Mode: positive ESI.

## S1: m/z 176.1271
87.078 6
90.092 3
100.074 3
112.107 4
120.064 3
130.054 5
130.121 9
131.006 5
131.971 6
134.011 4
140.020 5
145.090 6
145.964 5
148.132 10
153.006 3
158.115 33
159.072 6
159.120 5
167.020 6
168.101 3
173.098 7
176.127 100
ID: C8H18NO3+; most likely C8H17NO3 as [M+H]+. No structure assigned. Eluted at 52 s.

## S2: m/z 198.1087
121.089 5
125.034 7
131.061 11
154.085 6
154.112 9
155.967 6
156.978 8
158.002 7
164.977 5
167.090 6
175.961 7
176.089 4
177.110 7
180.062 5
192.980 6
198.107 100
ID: Composition C8H17NNaO3+; not identified further. Another ion of the same compound would help confirm this. Eluted at 53 s.

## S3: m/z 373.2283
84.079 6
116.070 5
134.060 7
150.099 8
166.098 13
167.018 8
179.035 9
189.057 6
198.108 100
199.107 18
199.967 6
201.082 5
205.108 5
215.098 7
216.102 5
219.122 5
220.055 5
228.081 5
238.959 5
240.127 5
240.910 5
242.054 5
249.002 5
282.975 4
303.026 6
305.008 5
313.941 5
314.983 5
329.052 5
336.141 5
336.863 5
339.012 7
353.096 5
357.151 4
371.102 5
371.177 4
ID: Small ions: 116.070 C5H10NO2+, 84.079 C5H10N+. Eluted at 58 s.

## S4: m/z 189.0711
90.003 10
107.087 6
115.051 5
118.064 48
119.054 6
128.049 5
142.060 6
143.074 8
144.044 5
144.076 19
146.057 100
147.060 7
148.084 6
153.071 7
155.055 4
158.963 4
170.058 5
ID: No confident match or formula. Eluted at 98 s.

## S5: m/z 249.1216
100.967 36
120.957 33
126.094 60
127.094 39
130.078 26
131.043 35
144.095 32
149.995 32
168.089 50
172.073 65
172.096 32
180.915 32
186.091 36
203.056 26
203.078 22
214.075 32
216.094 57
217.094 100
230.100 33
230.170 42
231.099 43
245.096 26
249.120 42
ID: Ion formula probably C13H17N2O3+. A better scan would help confirm this. Eluted at 108 s.

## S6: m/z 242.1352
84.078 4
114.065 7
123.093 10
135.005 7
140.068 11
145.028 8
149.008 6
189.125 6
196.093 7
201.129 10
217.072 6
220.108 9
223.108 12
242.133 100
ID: Ion formula probably C10H21NNaO4+. Another ion of the same compound would help confirm this. Eluted at 111 s.

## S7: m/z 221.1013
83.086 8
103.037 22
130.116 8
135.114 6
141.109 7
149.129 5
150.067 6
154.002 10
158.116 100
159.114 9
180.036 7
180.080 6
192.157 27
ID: Small ions: 103.037 C4H7O3+, 83.086 C6H11+. Eluted at 112 s.

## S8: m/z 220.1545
83.048 5 C5H7O+
87.042 6 C4H7O2+
87.077 6
91.052 6 C7H7+
97.028 7 C5H5O2+
103.040 8
103.078 7
107.084 10 C8H11+
112.115 8
116.070 7 C5H10NO2+
121.087 7
130.123 17 C7H16NO+
132.082 7
146.086 5
147.066 4
155.128 5
158.069 5
158.116 100 C8H16NO2+
167.077 6
169.069 5
171.027 5
175.123 5
182.051 5
184.133 4 C10H18NO2+
191.069 7
192.155 17
203.059 5
203.131 6
220.156 25
ID: C10H22NO4+; most likely C10H21NO4 as [M+H]+. No structure assigned. Confidence 0.81. Eluted at 114 s.

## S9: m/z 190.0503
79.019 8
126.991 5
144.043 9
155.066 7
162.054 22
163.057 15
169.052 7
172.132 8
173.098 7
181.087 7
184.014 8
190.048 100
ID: C10H8NO3+; most likely C10H7NO3 as [M+H]+. No structure assigned. Eluted at 115 s.

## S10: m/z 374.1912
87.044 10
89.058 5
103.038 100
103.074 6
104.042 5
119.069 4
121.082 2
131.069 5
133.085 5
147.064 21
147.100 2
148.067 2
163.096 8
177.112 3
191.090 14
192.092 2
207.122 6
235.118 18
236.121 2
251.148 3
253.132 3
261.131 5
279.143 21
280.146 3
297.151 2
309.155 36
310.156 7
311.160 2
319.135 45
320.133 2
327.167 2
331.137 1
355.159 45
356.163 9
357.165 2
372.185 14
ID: Small ions: 103.038 C4H7O3+, 87.044 C4H7O2+. Eluted at 145 s.

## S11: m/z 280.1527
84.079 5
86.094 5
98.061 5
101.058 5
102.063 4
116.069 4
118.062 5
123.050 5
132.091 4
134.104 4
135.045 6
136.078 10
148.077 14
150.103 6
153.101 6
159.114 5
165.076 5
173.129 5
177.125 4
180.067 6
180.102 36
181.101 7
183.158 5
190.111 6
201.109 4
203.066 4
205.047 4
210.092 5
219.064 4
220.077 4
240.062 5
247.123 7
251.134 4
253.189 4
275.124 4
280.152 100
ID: Ion formula probably C15H22NO4+. A better scan would help confirm this. Eluted at 147 s.

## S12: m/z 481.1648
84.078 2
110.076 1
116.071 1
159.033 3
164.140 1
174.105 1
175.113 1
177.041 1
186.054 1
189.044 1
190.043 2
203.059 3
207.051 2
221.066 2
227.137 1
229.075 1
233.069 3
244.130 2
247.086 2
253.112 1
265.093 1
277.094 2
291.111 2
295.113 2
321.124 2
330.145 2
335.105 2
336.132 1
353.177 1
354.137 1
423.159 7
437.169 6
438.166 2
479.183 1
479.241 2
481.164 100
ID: Losses from the precursor: C6H10O4 to 335.105. Small ions: 116.071 C5H10NO2+. Eluted at 160 s.

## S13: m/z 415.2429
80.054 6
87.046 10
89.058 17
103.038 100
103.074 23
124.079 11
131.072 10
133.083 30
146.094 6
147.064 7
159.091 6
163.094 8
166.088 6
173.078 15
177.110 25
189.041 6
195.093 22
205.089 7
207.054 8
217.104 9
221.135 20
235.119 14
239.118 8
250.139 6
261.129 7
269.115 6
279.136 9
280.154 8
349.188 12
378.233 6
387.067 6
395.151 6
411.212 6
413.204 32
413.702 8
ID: Small ions: 103.038 C4H7O3+, 89.058 C4H9O2+. Eluted at 196 s.

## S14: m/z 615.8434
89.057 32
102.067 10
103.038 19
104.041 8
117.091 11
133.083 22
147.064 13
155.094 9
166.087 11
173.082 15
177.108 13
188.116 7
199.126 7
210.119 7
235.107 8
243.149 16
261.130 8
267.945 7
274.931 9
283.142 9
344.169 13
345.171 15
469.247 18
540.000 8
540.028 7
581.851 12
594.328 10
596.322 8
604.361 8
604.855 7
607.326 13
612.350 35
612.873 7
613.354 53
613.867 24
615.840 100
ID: Losses from the precursor: H2S to 581.851. Small ions: 117.091 C6H13O2+, 103.038 C4H7O3+. Eluted at 218 s.

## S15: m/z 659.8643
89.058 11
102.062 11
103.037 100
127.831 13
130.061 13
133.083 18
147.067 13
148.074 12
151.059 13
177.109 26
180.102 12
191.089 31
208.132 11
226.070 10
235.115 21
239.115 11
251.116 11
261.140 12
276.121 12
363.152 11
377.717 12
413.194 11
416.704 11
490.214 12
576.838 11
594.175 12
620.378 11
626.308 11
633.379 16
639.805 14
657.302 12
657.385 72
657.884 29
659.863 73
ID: Small ions: 103.037 C4H7O3+, 89.058 C4H9O2+. Eluted at 222 s.

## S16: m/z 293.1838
83.080 3
108.060 5
108.083 5
122.094 4
123.097 3
126.091 4 C7H12NO+
138.064 4
142.953 4
150.089 15 C9H12NO+
151.098 5
166.076 2
168.100 100 C9H14NO2+
169.104 11
173.051 5
174.103 4
217.025 4
230.135 4
233.161 5
248.131 3
256.002 4
263.139 3
264.049 5
275.172 8 C16H23N2O2+
280.914 5
282.084 3
283.136 5
291.114 4
293.183 39 precursor
ID: C16H25N2O3+; most likely C16H24N2O3 as [M+H]+. No structure assigned. A better scan would help confirm this. Confidence 0.74. Eluted at 225 s.

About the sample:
Species: Homo sapiens
Mass spectrometer: maXis impact HD
Run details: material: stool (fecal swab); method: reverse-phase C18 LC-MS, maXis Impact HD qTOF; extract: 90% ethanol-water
Data set: American Gut Phase 1 - Metabolomics
Keywords: human, stool, fecal, metabolome
Repository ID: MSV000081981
